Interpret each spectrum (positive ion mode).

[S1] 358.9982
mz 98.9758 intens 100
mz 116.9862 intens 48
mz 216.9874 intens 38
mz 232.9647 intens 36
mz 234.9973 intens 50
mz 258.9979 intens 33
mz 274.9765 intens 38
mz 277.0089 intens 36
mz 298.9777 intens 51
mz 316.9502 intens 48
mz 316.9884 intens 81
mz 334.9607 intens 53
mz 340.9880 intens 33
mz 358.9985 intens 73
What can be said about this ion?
Likely inorganic or metal-containing ion. (p = 0.80). CE 27.5.

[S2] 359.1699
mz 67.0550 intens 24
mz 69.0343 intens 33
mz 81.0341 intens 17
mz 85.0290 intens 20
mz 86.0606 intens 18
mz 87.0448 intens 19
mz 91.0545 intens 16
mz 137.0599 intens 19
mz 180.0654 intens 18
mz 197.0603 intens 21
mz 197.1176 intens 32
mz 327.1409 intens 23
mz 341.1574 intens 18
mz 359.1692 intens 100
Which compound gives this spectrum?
Mass differences fit C6H10O5 to 197.1176. By mass alone: 91.0545 C7H7+, 87.0448 C4H7O2+, 86.0606 C4H8NO+, 85.0290 C4H5O2+, 81.0341 C5H5O+. Commonly read as 91.0545 (benzyl or tropylium), though other structures fit. CE 27.5.

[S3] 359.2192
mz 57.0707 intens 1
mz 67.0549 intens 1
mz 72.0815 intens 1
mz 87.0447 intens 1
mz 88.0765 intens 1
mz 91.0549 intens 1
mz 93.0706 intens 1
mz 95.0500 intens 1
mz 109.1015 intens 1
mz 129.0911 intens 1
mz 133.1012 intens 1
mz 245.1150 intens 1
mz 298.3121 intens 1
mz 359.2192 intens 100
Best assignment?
The ion is C20H32NaO4+. Likely class: Fatty Acyls. (p = 1.00). CE 27.5.
Peak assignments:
  m/z 57.0707 C4H9+
  m/z 67.0549 C5H7+
  m/z 87.0447 C4H7O2+
  m/z 91.0549 C7H7+
  m/z 93.0706 C7H9+
  m/z 95.0500 C6H7O+
  m/z 109.1015 C8H13+
  m/z 129.0911 C7H13O2+
  m/z 133.1012 C10H13+
  m/z 245.1150 C13H18NaO3+
  m/z 359.2192 C20H32NaO4+ precursor

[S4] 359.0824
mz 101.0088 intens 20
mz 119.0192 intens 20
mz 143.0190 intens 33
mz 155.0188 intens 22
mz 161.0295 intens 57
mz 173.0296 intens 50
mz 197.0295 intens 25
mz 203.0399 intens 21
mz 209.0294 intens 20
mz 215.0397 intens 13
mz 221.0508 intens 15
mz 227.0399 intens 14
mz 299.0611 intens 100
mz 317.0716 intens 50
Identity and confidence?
Mass differences fit C2H2O to 317.0716, C2H4O2 to 299.0611, C5H8O4 to 227.0399, C6H10O5 to 197.0295. CE 27.5.

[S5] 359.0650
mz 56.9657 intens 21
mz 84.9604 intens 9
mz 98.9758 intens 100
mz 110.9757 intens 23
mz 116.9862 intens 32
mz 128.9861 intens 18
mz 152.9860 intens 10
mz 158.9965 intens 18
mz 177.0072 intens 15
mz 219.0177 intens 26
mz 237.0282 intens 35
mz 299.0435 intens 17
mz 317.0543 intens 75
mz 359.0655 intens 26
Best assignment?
Mass differences fit C2H2O to 317.0543, C2H4O2 to 299.0435. CE 27.5.

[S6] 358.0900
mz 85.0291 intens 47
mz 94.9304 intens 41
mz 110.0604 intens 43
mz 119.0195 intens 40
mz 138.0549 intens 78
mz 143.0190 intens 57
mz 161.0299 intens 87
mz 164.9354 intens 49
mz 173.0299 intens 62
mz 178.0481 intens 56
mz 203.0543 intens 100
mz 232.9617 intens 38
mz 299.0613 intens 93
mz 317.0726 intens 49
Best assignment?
By mass alone: 138.0549 C7H8NO2+, 110.0604 C6H8NO+, 85.0291 C4H5O2+. CE 27.5.

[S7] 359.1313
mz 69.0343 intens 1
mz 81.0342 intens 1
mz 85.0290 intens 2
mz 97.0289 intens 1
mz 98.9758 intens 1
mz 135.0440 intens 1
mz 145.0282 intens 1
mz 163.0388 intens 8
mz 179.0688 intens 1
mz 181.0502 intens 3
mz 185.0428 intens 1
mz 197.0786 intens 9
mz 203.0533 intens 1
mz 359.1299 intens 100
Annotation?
Mass differences fit C6H10O5 to 197.0786, C6H12O6 to 179.0688. Candidate ion formulas, none certain: C14H24NaO9+, score 0.53. The first would be C14H24O9 as [M+Na]+. Under C14H24NaO9+: fragments: 203.0533 C6H12NaO6+, 197.0786 C8H14NaO4+, 185.0428 C6H10NaO5+, 181.0502 C9H9O4+, 179.0688 C8H12NaO3+, 163.0388 C9H7O3+, 145.0282 C9H5O2+, 135.0440 C8H7O2+, 97.0289 C5H5O2+, 85.0290 C4H5O2+, 81.0342 C5H5O+, 69.0343 C4H5O+. CE 27.5.

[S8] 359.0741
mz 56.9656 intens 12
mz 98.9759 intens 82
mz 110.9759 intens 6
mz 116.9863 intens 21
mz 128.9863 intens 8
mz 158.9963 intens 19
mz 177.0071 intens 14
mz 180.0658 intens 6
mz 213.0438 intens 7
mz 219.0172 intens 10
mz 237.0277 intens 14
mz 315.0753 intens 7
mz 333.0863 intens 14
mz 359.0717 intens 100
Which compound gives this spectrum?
No confident match or formula. CE 27.5.

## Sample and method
Organism listed for the study: Lygodium japonicum
Acquired on: Q Exactive
Data set: Reference metabolome of Lygodium japonicum, several tissues, redundant spectra removed
